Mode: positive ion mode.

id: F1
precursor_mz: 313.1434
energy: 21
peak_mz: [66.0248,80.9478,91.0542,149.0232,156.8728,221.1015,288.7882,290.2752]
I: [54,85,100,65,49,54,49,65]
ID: [M+H]+ of C19H20O4; a weak lead is Benzyl butyl phthalate, CCCCOC(=O)c1ccccc1C(=O)OCc1ccccc1 or something close to it. Much of the strong signal is not assigned to this ion. RT 183 s.

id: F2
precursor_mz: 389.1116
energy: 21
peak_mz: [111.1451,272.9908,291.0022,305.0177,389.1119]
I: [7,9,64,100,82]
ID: Likely metal adduct ion. Confidence 0.75. RT 183 s.

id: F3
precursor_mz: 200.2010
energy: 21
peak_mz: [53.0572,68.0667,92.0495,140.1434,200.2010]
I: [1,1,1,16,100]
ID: C12H26NO+; most likely C12H25NO as [M+H]+. No structure assigned. Confidence 0.78. RT 183 s.
Peaks:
  140.1434 C9H18N+
  200.2010 precursor

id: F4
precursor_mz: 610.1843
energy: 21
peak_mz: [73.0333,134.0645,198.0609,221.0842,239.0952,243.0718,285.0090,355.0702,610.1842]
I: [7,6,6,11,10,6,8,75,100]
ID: Likely siloxane background ion. This scan alone may not settle the call. Confidence 0.93. RT 182 s.

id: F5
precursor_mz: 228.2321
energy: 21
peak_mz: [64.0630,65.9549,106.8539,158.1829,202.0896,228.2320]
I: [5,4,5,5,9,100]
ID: Ion formula probably C14H30NO+. This scan alone may not settle the call. RT 184 s.

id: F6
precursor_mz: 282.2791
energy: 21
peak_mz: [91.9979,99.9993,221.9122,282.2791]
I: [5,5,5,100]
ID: Ion formula probably C18H36NO+. RT 183 s.

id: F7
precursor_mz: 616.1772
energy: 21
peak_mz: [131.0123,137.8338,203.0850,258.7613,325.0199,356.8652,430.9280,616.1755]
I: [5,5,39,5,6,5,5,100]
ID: Candidate ion formulas, none certain: C28H30N3O13+ (56% of fragment height). RT 184 s.

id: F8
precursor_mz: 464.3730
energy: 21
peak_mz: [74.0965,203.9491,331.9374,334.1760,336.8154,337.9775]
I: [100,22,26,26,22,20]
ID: Ion formula probably C28H50NO4+. This scan alone may not settle the call. Much of the strong signal is not assigned to this ion. RT 183 s.

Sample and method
Organism: Homo sapiens; human cytomegalovirus
MS platform: Thermo Orbitrap Exploris 240
Sample: strain: primary human foreskin fibroblasts (HFF); treatment: HCMV infection with vehicle (water); material: cultured primary fibroblast cells; method: positive mode, reversed phase C18; time: 72 hours post infection; sample source: Primary human fibroblast cells (HFF)
Data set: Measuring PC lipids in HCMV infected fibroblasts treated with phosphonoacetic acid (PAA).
